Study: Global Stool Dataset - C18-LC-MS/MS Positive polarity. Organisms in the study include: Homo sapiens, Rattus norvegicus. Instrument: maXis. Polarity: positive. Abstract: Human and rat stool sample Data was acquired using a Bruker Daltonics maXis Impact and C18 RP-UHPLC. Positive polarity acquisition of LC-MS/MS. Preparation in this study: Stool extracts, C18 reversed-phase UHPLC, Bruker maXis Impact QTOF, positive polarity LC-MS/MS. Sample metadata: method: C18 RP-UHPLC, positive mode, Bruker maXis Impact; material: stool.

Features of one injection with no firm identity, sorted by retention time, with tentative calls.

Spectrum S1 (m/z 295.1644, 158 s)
295.1644	100	C15H23N2O4+ (precursor)
293.1478	6
198.1315	11
197.1269	64	C10H17N2O2+
196.1134	11
195.1124	88	C10H15N2O2+
177.0991	8
151.1199	8
149.1073	7	C9H13N2+
136.0625	15
133.0743	24	C8H9N2+
121.0746	6	C7H9N2+
101.0588	11	C5H9O2+
97.0760	21	C5H9N2+
Call: The ion is C15H23N2O4+. This scan alone may not settle the call.

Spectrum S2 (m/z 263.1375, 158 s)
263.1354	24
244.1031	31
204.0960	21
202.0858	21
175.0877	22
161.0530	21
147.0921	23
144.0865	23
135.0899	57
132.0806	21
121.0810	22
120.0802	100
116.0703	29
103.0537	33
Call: Best ion formula, uncertain: C14H19N2O3+.

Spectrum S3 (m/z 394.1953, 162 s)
376.1699	12
314.1407	15
234.1620	12
233.1641	18	C14H21N2O+
215.1369	19	C10H19N2O3+
197.1268	15	C10H17N2O2+
187.1427	17	C9H19N2O2+
182.0800	14	C9H12NO3+
150.0542	13	C8H8NO2+
136.0747	26	C8H10NO+
129.1013	14	C6H13N2O+
120.0808	100	C8H10N+
110.0719	14
103.0556	19
Call: C19H28N3O6+; most likely C19H27N3O6 as [M+H]+. No structure assigned. This scan alone may not settle the call.
Chance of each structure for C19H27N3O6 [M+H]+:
Leu-Phe-Asp, CC(C)CC(N)C(=O)NC(Cc1ccccc1)C(=O)NC(CC(=O)O)C(=O)O: 0.06
Phe-Leu-Asp, CC(C)CC(NC(=O)C(N)Cc1ccccc1)C(=O)NC(CC(=O)O)C(=O)O: 0.04
Phe-Glu-Val, CC(C)C(NC(=O)C(CCC(=O)O)NC(=O)C(N)Cc1ccccc1)C(=O)O: 0.03
Phe-Ile-Asp, CCC(C)C(NC(=O)C(N)Cc1ccccc1)C(=O)NC(CC(=O)O)C(=O)O: 0.03
other: 0.84

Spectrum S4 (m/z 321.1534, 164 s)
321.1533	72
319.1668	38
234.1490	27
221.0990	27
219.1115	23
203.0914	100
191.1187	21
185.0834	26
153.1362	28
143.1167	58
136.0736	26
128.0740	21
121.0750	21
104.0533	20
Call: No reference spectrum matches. Formula: undetermined.

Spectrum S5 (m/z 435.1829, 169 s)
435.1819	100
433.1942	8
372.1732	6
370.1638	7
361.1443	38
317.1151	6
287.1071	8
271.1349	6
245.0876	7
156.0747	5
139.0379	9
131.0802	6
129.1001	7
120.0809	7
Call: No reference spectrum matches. Formula: undetermined. Low-mass fragments fit 131.0802 C5H11N2O2+, 120.0809 C8H10N+. Often a marker: 120.0809 (phenylalanine immonium); isomers are possible.

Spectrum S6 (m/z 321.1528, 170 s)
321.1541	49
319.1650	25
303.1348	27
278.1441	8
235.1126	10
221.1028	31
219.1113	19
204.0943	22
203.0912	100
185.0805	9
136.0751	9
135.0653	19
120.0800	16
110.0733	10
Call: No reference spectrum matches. Formula: undetermined. Low-mass fragments fit 120.0800 C8H10N+. Often a marker: 120.0800 (phenylalanine immonium); isomers are possible.

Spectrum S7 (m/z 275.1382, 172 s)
275.1380	18	C15H19N2O3+ (precursor)
260.0898	7
256.1349	6
198.1447	7
178.0863	23	C10H12NO2+
150.0898	9	C9H12NO+
133.0824	12
132.0801	100	C9H10N+
130.0648	15	C9H8N+
120.0812	8	C8H10N+
115.0529	7	C9H7+
107.0483	8	C7H7O+
105.0692	14	C8H9+
103.0543	7	C8H7+
Call: C15H19N2O3+; most likely C15H18N2O3 as [M+H]+. No structure assigned.

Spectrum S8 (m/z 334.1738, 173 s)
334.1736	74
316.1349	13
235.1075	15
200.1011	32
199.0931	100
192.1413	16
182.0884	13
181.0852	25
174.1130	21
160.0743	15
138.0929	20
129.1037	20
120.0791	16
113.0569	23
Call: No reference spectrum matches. Formula: undetermined.

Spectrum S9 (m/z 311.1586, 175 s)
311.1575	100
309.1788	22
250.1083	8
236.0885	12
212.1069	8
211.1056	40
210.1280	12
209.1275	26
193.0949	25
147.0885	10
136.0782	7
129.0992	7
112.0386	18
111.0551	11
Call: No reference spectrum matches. Tentative formulas, best first: C15H23N2O5+, score 0.23. Low-mass fragments fit 112.0386 C5H6NO2+, 111.0551 C5H7N2O+.

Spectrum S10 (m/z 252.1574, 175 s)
252.1575	100	C14H22NO3+ (precursor)
234.1459	20
207.0328	21
206.0380	8
205.0385	40
190.1002	9
166.0968	8
139.0936	14
138.0904	98	C8H12NO+
136.0733	7
123.0669	13
122.0606	10	C7H8NO+
121.0842	13
120.0801	57	C8H10N+
Call: Best ion formula, uncertain: C14H22NO3+. This scan alone may not settle the call.

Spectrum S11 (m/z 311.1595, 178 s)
311.1592	100	C15H23N2O5+ (precursor)
309.1786	12
294.1555	7
293.1486	14	C15H21N2O4+
212.1092	9
211.1071	35	C10H15N2O3+
209.1286	19	C11H17N2O2+
196.0984	6
194.0983	9
193.0970	35	C10H13N2O2+
175.0850	10	C10H11N2O+
149.0688	10
112.0384	15	C5H6NO2+
111.0564	9
Call: Best ion formula, uncertain: C15H23N2O5+.

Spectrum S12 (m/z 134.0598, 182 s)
134.0596	84	C8H8NO+ (precursor)
118.0490	9
117.0548	19
116.0855	8
116.0491	29	C8H6N+
108.0568	7
107.0498	7	C7H7O+
106.0657	100	C7H8N+
105.0598	7
105.0337	52	C7H5O+
104.0483	15	C7H6N+
89.0356	8
54.0500	7
45.0023	10
Call: C8H8NO+; most likely C8H7NO as [M+H]+. No structure assigned. Class: Indoles and derivatives. This scan alone may not settle the call.
Chance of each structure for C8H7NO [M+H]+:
2-Oxindole, O=C1Cc2ccccc2N1: 0.16
3-hydroxyindole, Oc1c[nH]c2ccccc12: 0.04
other: 0.80

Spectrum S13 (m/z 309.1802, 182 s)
309.1814	100	C16H25N2O4+ (precursor)
293.1446	9
251.0889	5
211.1064	7	C10H15N2O3+
210.1299	13
209.1286	72	C11H17N2O2+
193.0971	12	C10H13N2O2+
191.1159	12	C11H15N2O+
160.0740	5	C10H10NO+
147.0926	15
139.0381	19	C7H7O3+
135.0912	6	C8H11N2+
109.0775	10
101.0591	7	C5H9O2+
Call: Best ion formula, uncertain: C16H25N2O4+.

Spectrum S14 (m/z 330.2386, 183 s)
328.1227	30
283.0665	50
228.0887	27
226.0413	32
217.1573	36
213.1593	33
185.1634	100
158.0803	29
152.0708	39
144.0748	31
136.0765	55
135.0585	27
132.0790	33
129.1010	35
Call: Best ion formula, uncertain: C16H32N3O4+. This scan alone may not settle the call.

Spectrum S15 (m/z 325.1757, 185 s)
325.1747	100	C16H25N2O5+ (precursor)
307.1654	10	C16H23N2O4+
226.1277	6
225.1229	41	C11H17N2O3+
208.1124	8
207.1117	18	C11H15N2O2+
196.0972	6	C10H14NO3+
181.0970	26	C9H13N2O2+
164.0847	6
163.0864	25	C9H11N2O+
144.0865	6
133.0777	6
126.0561	11
120.0797	8	C8H10N+
Call: C16H25N2O5+; most likely C16H24N2O5 as [M+H]+. No structure assigned. This scan alone may not settle the call.
Chance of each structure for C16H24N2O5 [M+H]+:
Z-DAP(BOC)-OL, CC(C)(C)OC(=O)NCC(CO)NC(=O)OCc1ccccc1: 0.05
CC(C)(C)OC(=O)NC(CO)CNC(=O)OCc1ccccc1: 0.03
CC(C)(C)OC(=O)N1C(=O)CCC2(CNCC3(CC3)OC2)C1=O: 0.03
other: 0.89

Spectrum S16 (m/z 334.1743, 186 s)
334.1747	59	C17H24N3O4+ (precursor)
235.1077	36	C12H15N2O3+
201.1035	16
200.1014	35	C8H14N3O3+
199.0937	100
192.1361	21	C12H18NO+
182.0900	18
181.0829	35
174.1270	14	C12H16N+
161.0953	23	C11H13O+
120.0810	32	C8H10N+
114.0678	14
113.0580	20
105.0683	12	C8H9+
Call: Best ion formula, uncertain: C17H24N3O4+.

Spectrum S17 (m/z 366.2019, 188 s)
364.2185	18
364.1752	15
346.1751	14
259.1413	13	C15H19N2O2+
249.1240	15	C13H17N2O3+
221.1295	14
207.1100	28
180.1038	17
174.0909	15	C11H12NO+
173.1282	69	C8H17N2O2+
137.0780	17
136.0743	100	C8H10NO+
128.1073	18	C7H14NO+
120.0807	21	C8H10N+
Call: Best ion formula, uncertain: C18H28N3O5+.

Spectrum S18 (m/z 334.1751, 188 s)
334.1737	56	C17H24N3O4+ (precursor)
235.1068	54	C12H15N2O3+
200.0996	40
199.0947	100	C10H15O4+
192.1371	49	C12H18NO+
182.0889	21
181.0831	25
174.1266	34	C12H16N+
161.0957	18	C11H13O+
160.1129	11
135.0524	16
120.0802	27	C8H10N+
114.0662	17	C4H8N3O+
113.0580	21
Call: Best ion formula, uncertain: C17H24N3O4+.

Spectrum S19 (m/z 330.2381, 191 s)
313.1258	10
239.1055	9
231.1696	21	C11H23N2O3+
199.1422	16	C10H19N2O2+
199.1196	9
178.0859	9	C10H12NO2+
173.1275	22	C8H17N2O2+
172.1523	13
171.1492	100	C9H19N2O+
159.0298	9
152.0729	9
136.0773	12
129.1025	11	C6H13N2O+
120.0838	9
Call: C16H32N3O4+; most likely C16H31N3O4 as [M+H]+. No structure assigned.
Chance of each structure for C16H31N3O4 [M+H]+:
Val-Val-Ile, CCC(C)C(NC(=O)C(NC(=O)C(N)C(C)C)C(C)C)C(=O)O: 0.38
COC(=O)C(NC(=O)C(NC(=O)C(N)C(C)C)C(C)C)C(C)C: 0.05
other: 0.57

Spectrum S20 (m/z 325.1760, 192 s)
325.1747	100	C16H25N2O5+ (precursor)
307.1707	36
261.1605	19	C15H21N2O2+
229.1285	22
225.1209	68	C11H17N2O3+
207.1143	26
166.0976	40
159.0340	24
133.0732	19
130.0861	21	C6H12NO2+
126.0560	22
121.0821	20
120.0810	27	C8H10N+
116.0728	18
Call: Best ion formula, uncertain: C16H25N2O5+. This scan alone may not settle the call.

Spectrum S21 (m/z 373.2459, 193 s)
245.1893	14
233.1655	22	C14H21N2O+
215.1416	31	C15H19O+
214.1543	44	C10H20N3O2+
214.1073	20	C10H16NO4+
198.1324	15
197.1294	100
196.1444	75	C10H18N3O+
169.1324	21	C9H17N2O+
159.0930	15
152.1058	14	C9H14NO+
132.1035	20
130.0663	15
129.0662	54	C5H9N2O2+
Call: C17H33N4O5+; most likely C17H32N4O5 as [M+H]+. No structure assigned. This scan alone may not settle the call.

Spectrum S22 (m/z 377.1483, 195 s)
377.1495	39
359.1376	7
245.0873	4	C8H13N4O5+
244.0901	19
243.0887	100
233.1632	6	C14H21N2O+
216.0760	12	C11H10N3O2+
200.0811	10	C11H10N3O+
198.0645	6	C11H8N3O+
197.1245	4
172.0883	28
159.0904	11	C10H11N2+
148.0746	4	C9H10NO+
130.0652	6	C9H8N+
Call: [M+H]+ of C17H20N4O6; best candidate, uncertain: Riboflavin, Cc1cc2nc3c(=O)[nH]c(=O)nc-3n(CC(O)C(O)C(O)CO)c2cc1C.
Chance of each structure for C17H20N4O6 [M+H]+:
Riboflavin, Cc1cc2nc3c(=O)[nH]c(=O)nc-3n(CC(O)C(O)C(O)CO)c2cc1C: 0.63
other: 0.37

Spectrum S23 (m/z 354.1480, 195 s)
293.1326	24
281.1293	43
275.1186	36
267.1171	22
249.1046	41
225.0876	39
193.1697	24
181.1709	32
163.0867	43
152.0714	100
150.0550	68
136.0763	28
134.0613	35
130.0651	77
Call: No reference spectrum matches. Formula: undetermined. Low-mass fragments fit 136.0763 C8H10NO+, 130.0651 C9H8N+. Often a marker: 136.0763 (tyrosine immonium), 130.0651 (indole methylene); isomers are possible.

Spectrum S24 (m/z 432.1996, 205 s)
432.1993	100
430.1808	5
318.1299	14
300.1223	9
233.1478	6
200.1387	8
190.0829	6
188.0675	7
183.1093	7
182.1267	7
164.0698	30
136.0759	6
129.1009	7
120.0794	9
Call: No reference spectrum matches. Formula: undetermined. Low-mass fragments fit 136.0759 C8H10NO+. Often a marker: 136.0759 (tyrosine immonium); isomers are possible.

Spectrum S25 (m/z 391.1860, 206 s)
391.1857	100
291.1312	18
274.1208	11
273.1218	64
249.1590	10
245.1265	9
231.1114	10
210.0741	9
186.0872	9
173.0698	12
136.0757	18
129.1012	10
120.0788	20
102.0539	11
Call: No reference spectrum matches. Tentative formulas, best first: C20H27N2O6+, score 0.82. The first would be C20H26N2O6 as [M+H]+. If C20H27N2O6+: fragments: 291.1312 C15H19N2O4+, 274.1208 C19H16NO+, 273.1218 C15H17N2O3+, 249.1590 C14H21N2O2+, 245.1265 C14H17N2O2+, 231.1114 C13H15N2O2+, 210.0741 C10H12NO4+, 173.0698 C10H9N2O+, 136.0757 C8H10NO+, 129.1012 C6H13N2O+, 102.0539 C4H8NO2+. Precursor loses C6H10O4 to 245.1265.

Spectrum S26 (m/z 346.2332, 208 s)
249.1215	8
245.1834	7	C12H25N2O3+
215.1382	6	C10H19N2O3+
211.0961	17
188.1465	13
187.1427	100	C9H19N2O2+
169.1331	6	C9H17N2O+
166.0951	9
165.0841	8
154.1239	7
143.1184	16	C7H15N2O+
142.1230	25	C8H16NO+
103.0536	6	C8H7+
101.0717	11	C4H9N2O+
Call: Best ion formula, uncertain: C16H32N3O5+.
Chance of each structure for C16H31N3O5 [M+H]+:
Thr-Leu-Ile, CCC(C)C(NC(=O)C(CC(C)C)NC(=O)C(N)C(C)O)C(=O)O: 0.15
Thr-Leu-Leu, CC(C)CC(NC(=O)C(CC(C)C)NC(=O)C(N)C(C)O)C(=O)O: 0.13
Thr-Ile-Leu, CCC(C)C(NC(=O)C(N)C(C)O)C(=O)NC(CC(C)C)C(=O)O: 0.10
Thr-Ile-Ile, CCC(C)C(NC(=O)C(NC(=O)C(N)C(C)O)C(C)CC)C(=O)O: 0.05
other: 0.57

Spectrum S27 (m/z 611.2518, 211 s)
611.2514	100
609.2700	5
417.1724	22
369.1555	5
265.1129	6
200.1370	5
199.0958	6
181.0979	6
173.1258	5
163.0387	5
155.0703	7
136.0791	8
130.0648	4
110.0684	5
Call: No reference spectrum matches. Formula: undetermined. Low-mass fragments fit 130.0648 C9H8N+. Often a marker: 130.0648 (indole methylene); isomers are possible.

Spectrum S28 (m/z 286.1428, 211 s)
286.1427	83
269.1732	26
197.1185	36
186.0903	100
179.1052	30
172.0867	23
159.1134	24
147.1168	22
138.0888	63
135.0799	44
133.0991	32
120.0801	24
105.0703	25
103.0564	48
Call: C17H20NO3+; most likely C17H19NO3 as [M+H]+. No structure assigned.

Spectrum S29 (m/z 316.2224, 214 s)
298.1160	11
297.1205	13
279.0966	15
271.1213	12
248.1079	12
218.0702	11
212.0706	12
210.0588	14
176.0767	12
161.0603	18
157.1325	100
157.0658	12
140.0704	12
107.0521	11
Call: Best ion formula, uncertain: C15H30N3O4+. This scan alone may not settle the call.
